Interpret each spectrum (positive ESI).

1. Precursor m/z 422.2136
84.0445 = 29 C4H6NO+
85.0286 = 32 C4H5O2+
86.0967 = 32 C5H12N+
112.0508 = 26 C4H6N3O+
120.0811 = 58 C8H10N+
126.0553 = 100 C6H8NO2+
197.1289 = 50 C10H17N2O2+
221.1288 = 34 C12H17N2O2+
239.1394 = 57 C12H19N2O3+ (C5H13NO6 lost)
242.1502 = 60 C11H20N3O3+ (C6H12O6 lost)
243.1343 = 47 C11H19N2O4+ (C6H13NO5 lost)
260.1611 = 23 C11H22N3O4+ (C6H10O5 lost)
284.1607 = 57 C13H22N3O4+ (C4H10O5 lost)
302.1710 = 29 C13H24N3O5+ (C4H8O4 lost)
Annotation: C17H32N3O9+; most likely C17H31N3O9 as [M+H]+. No structure assigned. (p = 0.77). Observed at 1.1 min.

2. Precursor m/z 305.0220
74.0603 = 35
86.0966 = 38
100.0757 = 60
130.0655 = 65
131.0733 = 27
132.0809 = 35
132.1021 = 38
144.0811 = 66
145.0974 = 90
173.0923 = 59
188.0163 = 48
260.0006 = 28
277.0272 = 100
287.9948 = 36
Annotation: Probably not a sample metabolite as such: iron adduct ion, FeC12H13N2O4+. A better scan would help confirm this. (p = 0.69). Observed at 1.1 min.

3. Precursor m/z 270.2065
58.0656 = 100 C3H8N+
87.0442 = 27 C4H7O2+ (C11H21NO lost)
89.0598 = 35
103.0391 = 56 C4H7O3+ (C11H21N lost)
116.0709 = 25 C5H10NO2+ (C10H18O lost)
119.0858 = 68 C9H11+ (C6H17NO3 lost)
121.0862 = 15 C5H13O3+ (C10H15N lost)
129.1024 = 10
131.0706 = 15 C6H11O3+ (C9H17N lost)
133.0863 = 34
207.1231 = 21
235.1179 = 8
248.9007 = 7
253.1283 = 26
Annotation: C15H28NO3+; most likely C15H27NO3 as [M+H]+. No structure assigned. (p = 0.80). Observed at 1.2 min.

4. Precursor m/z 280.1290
87.0554 = 19 C3H7N2O+ (C10H11NO3 lost)
107.0493 = 4
115.0505 = 11 C4H7N2O2+ (C9H11NO2 lost)
120.0810 = 100 C8H10N+ (C5H8N2O4 lost)
121.0843 = 8
130.0502 = 8 C5H8NO3+ (C8H10N2O lost)
148.0609 = 3
149.0599 = 3
164.0932 = 10
166.0864 = 67 C9H12NO2+ (C4H6N2O2 lost)
167.0900 = 8
177.1029 = 8 C10H13N2O+ (C3H5NO3 lost)
223.1078 = 9 C11H15N2O3+ (C2H3NO lost)
245.1017 = 5
Annotation: Likely Gly-Gly-Phe, NCC(=O)NCC(=O)NC(Cc1ccccc1)C(=O)O or a close isomer (C13H17N3O4, [M+H]+). Class: Carboxylic acids and derivatives. (p = 0.72). Observed at 1.2 min.
Candidates for C13H17N3O4 [M+H]+, with the chance of each: Gly-Gly-Phe, NCC(=O)NCC(=O)NC(Cc1ccccc1)C(=O)O: 0.72 | something else: 0.28

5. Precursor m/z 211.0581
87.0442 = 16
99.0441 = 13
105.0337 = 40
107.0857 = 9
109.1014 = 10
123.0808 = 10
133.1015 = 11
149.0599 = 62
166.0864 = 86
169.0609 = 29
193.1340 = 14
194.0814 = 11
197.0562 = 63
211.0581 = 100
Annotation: Low-mass fragments fit 169.0609 C7H9N2O3+, 99.0441 C5H7O2+, 87.0442 C4H7O2+. Formula: undetermined. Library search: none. Observed at 1.2 min.

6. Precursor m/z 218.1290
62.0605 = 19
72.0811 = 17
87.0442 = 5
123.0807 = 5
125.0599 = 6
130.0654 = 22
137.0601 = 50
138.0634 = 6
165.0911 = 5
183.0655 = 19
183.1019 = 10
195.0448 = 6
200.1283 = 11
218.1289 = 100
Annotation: Ion formula probably C12H16N3O+. The call may need more than this one scan. Observed at 1.3 min.

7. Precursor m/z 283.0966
87.0440 = 9 C4H7O2+ (C13H8O2 lost)
99.0441 = 7 C5H7O2+ (C12H8O2 lost)
109.0649 = 6 C7H9O+ (C10H6O3 lost)
133.0863 = 8
195.1001 = 9
197.1289 = 11
205.0654 = 11 C15H9O+ (C2H6O3 lost)
223.0756 = 58 C15H11O2+ (C2H4O2 lost)
233.0600 = 11 C16H9O2+ (CH6O2 lost)
239.1498 = 9
251.0705 = 100 C16H11O3+ (CH4O lost)
252.0749 = 15
268.0737 = 13 C16H12O4+•
283.0969 = 43 C17H15O4+ (precursor)
Annotation: C17H15O4+; most likely C17H14O4 as [M+H]+. No structure assigned. (p = 0.75). Observed at 1.3 min.

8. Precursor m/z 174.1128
69.0703 = 10 C5H9+ (C3H7NO3 lost)
95.0856 = 10 C7H11+ (CH5NO3 lost)
97.0649 = 94 C6H9O+ (C2H7NO2 lost)
98.0682 = 9
111.0806 = 18 C7H11O+ (CH5NO2 lost)
125.0027 = 8
139.0757 = 23 C8H11O2+ (H2O + NH3 lost)
141.0914 = 16
146.0603 = 100
147.0635 = 11
155.1068 = 9
156.1021 = 25 C8H14NO2+ (H2O lost)
157.0861 = 12 C8H13O3+ (NH3 lost)
174.1132 = 10 C8H16NO3+ (precursor)
Annotation: Composition C8H16NO3+; not identified further. (p = 1.00). Observed at 1.4 min.

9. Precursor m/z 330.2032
70.0654 = 10 C4H8N+
74.0602 = 6 C3H8NO+
84.0445 = 3
86.0965 = 14 C5H12N+
101.0710 = 13 C4H9N2O+
116.0708 = 93 C5H10NO2+
117.0740 = 6
142.1230 = 5 C8H16NO+ (C7H12N2O4 lost)
143.1184 = 3
149.0599 = 16 C9H9O2+ (C6H19N3O3 lost)
187.1445 = 100 C9H19N2O2+ (C6H9NO3 lost)
188.1478 = 10
209.0747 = 2
215.1393 = 17 C10H19N2O3+ (C5H9NO2 lost)
Annotation: C15H28N3O5+; most likely C15H27N3O5 as [M+H]+. No structure assigned. (p = 0.99). Observed at 1.4 min.
Candidates for C15H27N3O5 [M+H]+, with the chance of each: Thr-Ile-Pro, CCC(C)C(NC(=O)C(N)C(C)O)C(=O)N1CCCC1C(=O)O: 0.17 | Thr-Leu-Pro, CC(C)CC(NC(=O)C(N)C(C)O)C(=O)N1CCCC1C(=O)O: 0.09 | something else: 0.74

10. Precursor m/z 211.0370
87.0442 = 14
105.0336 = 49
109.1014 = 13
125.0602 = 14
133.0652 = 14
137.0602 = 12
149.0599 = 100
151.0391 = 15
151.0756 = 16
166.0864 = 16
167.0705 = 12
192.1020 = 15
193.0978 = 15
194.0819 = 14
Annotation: Composition C8H12KO4+; not identified further. Another ion of the same compound would help confirm this. Some main peaks are unassigned, so the spectrum may be mixed. Observed at 1.6 min.

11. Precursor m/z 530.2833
70.0655 = 62 C4H8N+
84.0445 = 3
86.0965 = 16 C5H12N+
102.0552 = 8 C4H8NO2+
120.0657 = 14 C4H10NO3+
157.1337 = 37 C8H17N2O+
158.1371 = 6
181.0974 = 6 C9H13N2O2+
185.1288 = 20 C9H17N2O2+
199.1082 = 4 C9H15N2O3+
209.0925 = 4
217.1184 = 100 C9H17N2O4+
218.1221 = 9
346.1248 = 4
Annotation: C23H40N5O9+; most likely C23H39N5O9 as [M+H]+. No structure assigned. (p = 0.82). Observed at 1.6 min.

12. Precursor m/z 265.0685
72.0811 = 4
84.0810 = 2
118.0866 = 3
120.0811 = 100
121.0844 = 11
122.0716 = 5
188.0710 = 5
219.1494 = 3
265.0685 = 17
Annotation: Low-mass fragments fit 122.0716 C6H8N3+. Formula: undetermined. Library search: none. Observed at 1.7 min.

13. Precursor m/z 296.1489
70.0655 = 3 C4H8N+
86.0966 = 3 C5H12N+
87.0442 = 3 C4H7O2+
88.0394 = 11 C3H6NO2+
128.0711 = 4 C6H10NO2+ (C9H12O3 lost)
139.0394 = 11 C7H7O3+ (C8H15NO2 lost)
187.0757 = 4 C12H11O2+ (C3H11NO3 lost)
221.1175 = 3 C13H17O3+ (C2H5NO2 lost)
247.0962 = 3 C14H15O4+ (CH7NO lost)
250.1439 = 13 C14H20NO3+ (CH2O2 lost)
260.1036 = 4
278.1139 = 11
279.1169 = 4
296.1492 = 100 C15H22NO5+ (precursor)
Annotation: Ion formula probably C15H22NO5+. (p = 0.83). Observed at 1.9 min.

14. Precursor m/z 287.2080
70.0654 = 2
72.0811 = 9 C4H10N+
75.0556 = 14 C2H7N2O+
86.0965 = 24 C5H12N+
116.0708 = 5 C5H10NO2+ (C8H17N3O lost)
118.0864 = 7 C5H12NO2+ (C8H15N3O lost)
128.1072 = 10 C7H14NO+ (C6H13N3O2 lost)
143.1182 = 100 C7H15N2O+ (C6H12N2O2 lost)
144.1213 = 4
171.1130 = 18 C8H15N2O2+ (C5H12N2O lost)
287.2083 = 5 C13H27N4O3+ (precursor)
Annotation: Ion formula probably C13H27N4O3+. (p = 0.65). Observed at 2.0 min.

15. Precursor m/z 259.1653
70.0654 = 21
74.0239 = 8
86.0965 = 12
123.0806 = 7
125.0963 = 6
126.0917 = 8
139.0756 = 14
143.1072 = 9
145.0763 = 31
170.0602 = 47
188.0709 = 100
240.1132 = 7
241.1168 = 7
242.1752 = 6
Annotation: Ion formula probably C12H23N2O4+. Some main peaks are unassigned, so the spectrum may be mixed. Observed at 2.0 min.

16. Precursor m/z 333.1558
72.0811 = 26 C4H10N+
83.0605 = 49 C4H7N2+
86.0966 = 65 C5H12N+
129.1025 = 71 C6H13N2O+
130.0654 = 39 C9H8N+
137.0600 = 66 C8H9O2+ (C8H12N4O2 lost)
149.0600 = 36 C9H9O2+ (C7H12N4O2 lost)
157.0972 = 30 C7H13N2O2+ (C9H8N2O2 lost)
167.0704 = 71 C9H11O3+ (C7H10N4O lost)
188.0710 = 73 C11H10NO2+ (C5H11N3O2 lost)
205.0976 = 26 C11H13N2O2+ (C5H8N2O2 lost)
270.1241 = 33 C15H16N3O2+ (CH5NO2 lost)
315.1453 = 100 C16H19N4O3+ (H2O lost)
316.1293 = 39 C16H18N3O4+ (NH3 lost)
Annotation: Tentatively Glutaminyl-tryptophan, NC(=O)CCC(N)C(=O)NC(Cc1c[nH]c2ccccc12)C(=O)O or a related isomer (C16H20N4O4, [M+H]+). (p = 0.59). Observed at 2.0 min.
Candidates, with the chance of each: Glutaminyl-tryptophan, NC(=O)CCC(N)C(=O)NC(Cc1c[nH]c2ccccc12)C(=O)O as [M+H]+: 0.59 | NC(=O)C(N)CCC(=O)NC(Cc1c[nH]c2ccccc12)C(=O)O as [M+H]+: 0.04 | PyroGlu-Trp, O=C1CCC(C(=O)NC(Cc2c[nH]c3ccccc23)C(=O)O)N1 as [M+NH4]+: 0.03 | something else: 0.34

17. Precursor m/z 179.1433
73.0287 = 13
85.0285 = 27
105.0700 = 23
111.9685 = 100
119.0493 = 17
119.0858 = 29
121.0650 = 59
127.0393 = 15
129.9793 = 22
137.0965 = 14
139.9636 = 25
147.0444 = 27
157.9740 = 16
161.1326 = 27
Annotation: Composition C12H19O+; not identified further. Observed at 2.1 min.

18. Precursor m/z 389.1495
70.0655 = 25 C4H8N+
84.0810 = 23 C5H10N+
86.0965 = 11 C5H12N+
87.0554 = 48 C3H7N2O+
104.0529 = 20 C4H10NS+
116.0708 = 100 C5H10NO2+
128.0709 = 13 C6H10NO2+
130.0867 = 10 C6H12NO2+
149.0236 = 12 C8H5O3+
159.0589 = 25 C6H11N2OS+
185.0925 = 24 C8H13N2O3+
196.0610 = 42 C9H10NO4+ (C6H15N3O2S lost)
256.0749 = 15 C10H14N3O3S+ (C5H11NO3 lost)
372.1222 = 10 C15H22N3O6S+ (NH3 lost)
Annotation: C15H25N4O6S+; most likely C15H24N4O6S as [M+H]+. No structure assigned. (p = 0.78). Observed at 2.1 min.

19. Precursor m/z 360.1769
72.0811 = 15 C4H10N+
86.0966 = 22 C5H12N+
87.0442 = 38 C4H7O2+
116.0709 = 5 C5H10NO2+
118.0864 = 5 C5H12NO2+
131.0706 = 8 C6H11O3+
132.1022 = 15 C6H14NO2+
163.0755 = 7 C10H11O2+ (C5H15N3O5 lost)
181.0498 = 35 C9H9O4+ (C6H17N3O3 lost)
183.1133 = 14 C9H15N2O2+ (C6H11NO5 lost)
201.1239 = 7 C9H17N2O3+ (C6H9NO4 lost)
228.1344 = 6 C10H18N3O3+ (C5H8O4 lost)
286.1399 = 8 C12H20N3O5+ (C3H6O2 lost)
360.1768 = 100 C15H26N3O7+ (precursor)
Annotation: Ion formula probably C15H26N3O7+. (p = 0.53). Observed at 2.2 min.

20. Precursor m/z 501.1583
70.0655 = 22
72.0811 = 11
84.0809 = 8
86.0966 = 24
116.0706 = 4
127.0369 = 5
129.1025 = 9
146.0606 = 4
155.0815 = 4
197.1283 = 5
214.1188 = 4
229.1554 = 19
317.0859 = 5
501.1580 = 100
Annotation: Low-mass fragments fit 155.0815 C7H11N2O2+, 129.1025 C6H13N2O+, 116.0706 C5H10NO2+, 86.0966 C5H12N+, 84.0809 C5H10N+, 72.0811 C4H10N+, 70.0655 C4H8N+. Possible markers: 86.0966 (leucine or isoleucine immonium), 84.0809 (lysine or pipecolate immonium), 70.0655 (proline immonium). Formula: undetermined. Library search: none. Observed at 2.3 min.

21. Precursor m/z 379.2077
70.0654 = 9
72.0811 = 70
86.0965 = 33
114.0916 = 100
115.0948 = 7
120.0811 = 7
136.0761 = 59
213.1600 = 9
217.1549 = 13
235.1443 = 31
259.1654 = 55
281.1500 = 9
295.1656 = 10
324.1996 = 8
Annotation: Mass differences fit C6H10O5 to 217.1549. Formula candidates: C16H31N2O8+, score 0.69. Under C16H31N2O8+: assigned ions: 295.1656 C15H23N2O4+, 281.1500 C14H21N2O4+, 259.1654 C12H23N2O4+, 235.1443 C13H19N2O2+, 217.1549 C10H21N2O3+, 213.1600 C11H21N2O2+, 136.0761 C8H10NO+, 120.0811 C8H10N+, 114.0916 C6H12NO+, 86.0965 C5H12N+, 72.0811 C4H10N+, 70.0654 C4H8N+. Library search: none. Observed at 2.3 min.

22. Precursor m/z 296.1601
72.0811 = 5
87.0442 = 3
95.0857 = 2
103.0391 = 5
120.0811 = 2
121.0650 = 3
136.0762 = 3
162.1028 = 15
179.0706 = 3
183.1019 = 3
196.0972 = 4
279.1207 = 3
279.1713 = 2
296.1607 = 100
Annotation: Formula candidates: C14H22N3O4+, score 0.67. Top candidate: [M+H]+ of C14H21N3O4. Under C14H22N3O4+: fragments: 196.0972 C10H14NO3+, 183.1019 C10H15O3+, 179.0706 C10H11O3+, 162.1028 C9H12N3+, 136.0762 C8H10NO+, 121.0650 C8H9O+, 120.0811 C8H10N+, 103.0391 C4H7O3+, 95.0857 C7H11+, 87.0442 C4H7O2+, 72.0811 C4H10N+. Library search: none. Observed at 2.3 min.

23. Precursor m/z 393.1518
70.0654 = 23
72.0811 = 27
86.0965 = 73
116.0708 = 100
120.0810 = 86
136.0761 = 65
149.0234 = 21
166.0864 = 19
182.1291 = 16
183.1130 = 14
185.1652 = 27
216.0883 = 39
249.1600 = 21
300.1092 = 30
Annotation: Low-mass fragments fit 136.0761 C8H10NO+, 120.0810 C8H10N+, 116.0708 C5H10NO2+, 86.0965 C5H12N+, 72.0811 C4H10N+, 70.0654 C4H8N+. Possible markers: 136.0761 (tyrosine immonium), 120.0810 (phenylalanine immonium), 86.0965 (leucine or isoleucine immonium). Formula candidates: C16H29N2O5S2+, score 0.10. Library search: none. Observed at 2.4 min.

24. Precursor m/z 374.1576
72.0811 = 32 C4H10N+
84.0810 = 14 C5H10N+
86.0965 = 94 C5H12N+
87.0441 = 27 C4H7O2+
110.0715 = 16
116.0711 = 12 C5H10NO2+
129.1026 = 22
131.0709 = 13 C6H11O3+
156.0772 = 14
185.1652 = 36
213.1600 = 31
247.1335 = 16 C15H19O3+ (C3H6NNaO3 lost)
258.1607 = 15
374.1565 = 100 C18H25NNaO6+ (precursor)
Annotation: Ion formula probably C18H25NNaO6+. Another ion of the same compound would help confirm this. (p = 0.72). Observed at 2.4 min.

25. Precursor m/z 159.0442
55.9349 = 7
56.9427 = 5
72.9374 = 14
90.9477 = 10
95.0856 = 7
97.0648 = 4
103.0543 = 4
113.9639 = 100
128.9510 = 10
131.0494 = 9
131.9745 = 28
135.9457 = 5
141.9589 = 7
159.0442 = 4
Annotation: Ion formula probably C10H7O2+. Possibly formed in the source. Some main peaks are unassigned, so the spectrum may be mixed. Observed at 2.4 min.

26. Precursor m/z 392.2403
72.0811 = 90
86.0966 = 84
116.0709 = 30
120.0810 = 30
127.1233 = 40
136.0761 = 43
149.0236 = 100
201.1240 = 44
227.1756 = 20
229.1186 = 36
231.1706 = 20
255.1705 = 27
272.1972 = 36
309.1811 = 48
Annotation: Low-mass fragments fit 136.0761 C8H10NO+, 127.1233 C7H15N2+, 120.0810 C8H10N+, 116.0709 C5H10NO2+, 86.0966 C5H12N+, 72.0811 C4H10N+. Possible markers: 136.0761 (tyrosine immonium), 120.0810 (phenylalanine immonium), 86.0966 (leucine or isoleucine immonium). Formula: undetermined. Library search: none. Observed at 2.5 min.

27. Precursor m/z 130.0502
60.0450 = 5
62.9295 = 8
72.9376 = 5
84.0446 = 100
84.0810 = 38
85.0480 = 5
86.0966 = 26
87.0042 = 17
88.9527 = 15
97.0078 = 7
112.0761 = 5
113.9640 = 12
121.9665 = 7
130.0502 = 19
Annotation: Composition C5H8NO3+; not identified further. Observed at 2.5 min.

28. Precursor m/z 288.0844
93.0700 = 21 C7H9+ (*Cc1ccccc1)
95.0492 = 20 C6H7O+ (C7H8NNaO4 lost)
128.0709 = 88 C6H10NO2+ (C7H5NaO3 lost)
174.0763 = 100 C7H12NO4+ (C6H3NaO lost)
175.1121 = 19 C12H15O+ (CNNaO4 lost)
207.1387 = 20
217.1221 = 21
235.1333 = 35
237.1119 = 19
242.1752 = 32
253.1068 = 26
253.1439 = 25
269.1857 = 30
288.0844 = 98 C13H15NNaO5+ (precursor)
Annotation: [M+Na]+ of C13H15NO5, probably N-Phenylacetylglutamic acid, O=C(O)CCC(NC(=O)Cc1ccccc1)C(=O)O. Class: Carboxylic acids and derivatives. Another ion of the same compound would help confirm this. (p = 0.80). Observed at 2.6 min.

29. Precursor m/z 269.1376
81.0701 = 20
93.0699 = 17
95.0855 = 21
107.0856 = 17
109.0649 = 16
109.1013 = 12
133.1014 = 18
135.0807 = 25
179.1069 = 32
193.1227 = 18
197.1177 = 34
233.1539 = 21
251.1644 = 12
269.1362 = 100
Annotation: Mass differences fit C6H10O5 to 107.0856. Low-mass fragments fit 135.0807 C9H11O+, 133.1014 C10H13+, 109.1013 C8H13+, 109.0649 C7H9O+, 107.0856 C8H11+, 95.0855 C7H11+, 93.0699 C7H9+, 81.0701 C6H9+. Formula: undetermined. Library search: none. Observed at 2.6 min.

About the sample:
Sample origin: Homo sapiens
Instrument: Q Exactive
Study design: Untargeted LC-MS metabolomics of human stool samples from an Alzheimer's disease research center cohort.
Run details: material: stool
Dataset: U19 Stanford ADRC Samples
MassIVE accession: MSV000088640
